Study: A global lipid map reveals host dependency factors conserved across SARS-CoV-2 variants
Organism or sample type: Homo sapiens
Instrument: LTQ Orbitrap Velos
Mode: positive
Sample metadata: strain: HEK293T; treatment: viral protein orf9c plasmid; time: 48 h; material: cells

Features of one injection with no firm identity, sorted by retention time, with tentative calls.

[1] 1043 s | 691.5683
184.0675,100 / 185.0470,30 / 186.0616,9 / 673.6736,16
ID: Best ion formula, uncertain: C38H78N2O6P+. The selected precursor is its M+2 isotope peak.

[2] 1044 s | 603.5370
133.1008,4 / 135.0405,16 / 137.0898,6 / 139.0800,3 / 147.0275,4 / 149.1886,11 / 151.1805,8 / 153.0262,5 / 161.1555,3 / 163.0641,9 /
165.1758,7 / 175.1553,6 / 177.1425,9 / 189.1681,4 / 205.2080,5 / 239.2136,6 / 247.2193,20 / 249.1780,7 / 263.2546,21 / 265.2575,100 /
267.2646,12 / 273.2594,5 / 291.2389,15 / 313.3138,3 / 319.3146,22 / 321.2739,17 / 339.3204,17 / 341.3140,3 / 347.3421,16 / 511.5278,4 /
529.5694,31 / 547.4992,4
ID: Best ion formula, uncertain: C39H71O4+. Some main peaks are unassigned, so the spectrum may be mixed.

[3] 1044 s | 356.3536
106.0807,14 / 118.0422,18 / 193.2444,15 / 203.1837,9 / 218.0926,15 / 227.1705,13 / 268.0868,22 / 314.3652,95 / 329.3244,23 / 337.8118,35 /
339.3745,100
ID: Best ion formula, uncertain: C22H46NO2+. Some main peaks are unassigned, so the spectrum may be mixed.

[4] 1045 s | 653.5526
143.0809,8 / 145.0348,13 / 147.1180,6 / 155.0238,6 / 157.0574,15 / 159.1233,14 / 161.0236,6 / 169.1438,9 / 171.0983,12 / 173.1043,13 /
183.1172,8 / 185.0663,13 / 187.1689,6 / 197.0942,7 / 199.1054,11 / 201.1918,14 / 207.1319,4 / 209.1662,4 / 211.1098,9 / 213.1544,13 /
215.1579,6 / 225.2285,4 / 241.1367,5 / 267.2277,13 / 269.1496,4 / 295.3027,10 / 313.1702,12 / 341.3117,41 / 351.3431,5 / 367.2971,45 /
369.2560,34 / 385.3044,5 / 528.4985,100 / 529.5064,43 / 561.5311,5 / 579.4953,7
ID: Ion formula C43H73O4+; adduct and structure open. This scan alone may not settle the call. Some main peaks are unassigned, so the spectrum may be mixed.

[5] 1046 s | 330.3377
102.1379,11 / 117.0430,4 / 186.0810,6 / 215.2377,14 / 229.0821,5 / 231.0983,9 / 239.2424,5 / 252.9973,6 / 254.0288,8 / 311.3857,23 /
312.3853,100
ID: Ion formula C20H44NO2+; adduct and structure open. Some main peaks are unassigned, so the spectrum may be mixed.

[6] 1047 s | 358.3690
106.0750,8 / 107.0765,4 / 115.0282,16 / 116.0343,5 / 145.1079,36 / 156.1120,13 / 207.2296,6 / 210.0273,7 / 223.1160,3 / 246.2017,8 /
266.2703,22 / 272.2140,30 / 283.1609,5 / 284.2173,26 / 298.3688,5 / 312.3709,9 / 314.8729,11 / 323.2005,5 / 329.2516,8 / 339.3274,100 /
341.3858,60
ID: Best ion formula, uncertain: C22H48NO2+.

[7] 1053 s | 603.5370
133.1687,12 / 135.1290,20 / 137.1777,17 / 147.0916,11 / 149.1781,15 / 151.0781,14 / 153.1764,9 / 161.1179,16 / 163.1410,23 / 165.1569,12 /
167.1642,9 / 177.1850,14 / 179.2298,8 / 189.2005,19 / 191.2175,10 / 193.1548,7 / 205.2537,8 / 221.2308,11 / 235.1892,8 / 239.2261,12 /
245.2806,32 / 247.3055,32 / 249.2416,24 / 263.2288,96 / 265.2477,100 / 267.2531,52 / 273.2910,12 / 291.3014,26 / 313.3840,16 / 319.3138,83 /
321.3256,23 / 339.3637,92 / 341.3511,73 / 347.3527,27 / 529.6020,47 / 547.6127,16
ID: Best ion formula, uncertain: C39H71O4+. Some main peaks are unassigned, so the spectrum may be mixed.

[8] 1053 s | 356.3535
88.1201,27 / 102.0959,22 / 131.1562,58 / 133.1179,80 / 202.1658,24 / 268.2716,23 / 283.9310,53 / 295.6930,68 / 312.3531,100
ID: Ion formula C22H46NO2+; adduct and structure open. Some main peaks are unassigned, so the spectrum may be mixed.

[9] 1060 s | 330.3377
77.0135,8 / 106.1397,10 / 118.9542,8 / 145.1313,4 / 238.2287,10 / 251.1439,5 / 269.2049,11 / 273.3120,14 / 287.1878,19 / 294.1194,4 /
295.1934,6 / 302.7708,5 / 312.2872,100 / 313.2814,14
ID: Best ion formula, uncertain: C20H44NO2+. Some main peaks are unassigned, so the spectrum may be mixed.

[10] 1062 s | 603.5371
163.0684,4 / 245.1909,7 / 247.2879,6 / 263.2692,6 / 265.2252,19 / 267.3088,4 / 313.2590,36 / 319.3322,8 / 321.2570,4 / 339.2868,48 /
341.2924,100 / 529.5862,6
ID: Best ion formula, uncertain: C39H71O4+. This scan alone may not settle the call. Some main peaks are unassigned, so the spectrum may be mixed.

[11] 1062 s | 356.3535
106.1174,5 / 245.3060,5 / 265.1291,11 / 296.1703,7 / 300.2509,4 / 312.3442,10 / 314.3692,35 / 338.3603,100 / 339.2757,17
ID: Best ion formula, uncertain: C22H46NO2+. Some main peaks are unassigned, so the spectrum may be mixed.

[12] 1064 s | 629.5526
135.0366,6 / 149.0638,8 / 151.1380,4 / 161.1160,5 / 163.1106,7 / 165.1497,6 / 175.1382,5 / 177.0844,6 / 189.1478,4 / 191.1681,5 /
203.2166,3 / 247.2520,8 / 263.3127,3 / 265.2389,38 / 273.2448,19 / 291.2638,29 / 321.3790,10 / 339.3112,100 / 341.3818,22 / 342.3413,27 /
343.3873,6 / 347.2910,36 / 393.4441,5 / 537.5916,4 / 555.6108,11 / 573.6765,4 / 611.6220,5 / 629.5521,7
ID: Ion formula C41H73O4+; adduct and structure open. This scan alone may not settle the call. Some main peaks are unassigned, so the spectrum may be mixed.

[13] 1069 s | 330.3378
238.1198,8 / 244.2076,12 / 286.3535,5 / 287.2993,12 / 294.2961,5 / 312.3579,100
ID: Best ion formula, uncertain: C20H44NO2+. Some main peaks are unassigned, so the spectrum may be mixed.

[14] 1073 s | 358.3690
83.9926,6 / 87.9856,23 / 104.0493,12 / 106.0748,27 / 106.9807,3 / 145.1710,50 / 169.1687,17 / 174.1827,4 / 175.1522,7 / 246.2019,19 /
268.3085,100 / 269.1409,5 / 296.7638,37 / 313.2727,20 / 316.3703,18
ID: Best ion formula, uncertain: C22H48NO2+. Some main peaks are unassigned, so the spectrum may be mixed.

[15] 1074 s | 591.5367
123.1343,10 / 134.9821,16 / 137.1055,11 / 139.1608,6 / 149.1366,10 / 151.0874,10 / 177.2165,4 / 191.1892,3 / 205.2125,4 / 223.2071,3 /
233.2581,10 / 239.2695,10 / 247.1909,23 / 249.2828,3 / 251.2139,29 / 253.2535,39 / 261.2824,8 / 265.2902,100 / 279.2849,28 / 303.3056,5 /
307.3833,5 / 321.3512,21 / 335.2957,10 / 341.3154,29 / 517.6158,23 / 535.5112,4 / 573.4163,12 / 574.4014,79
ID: Best ion formula, uncertain: C38H71O4+. Some main peaks are unassigned, so the spectrum may be mixed.
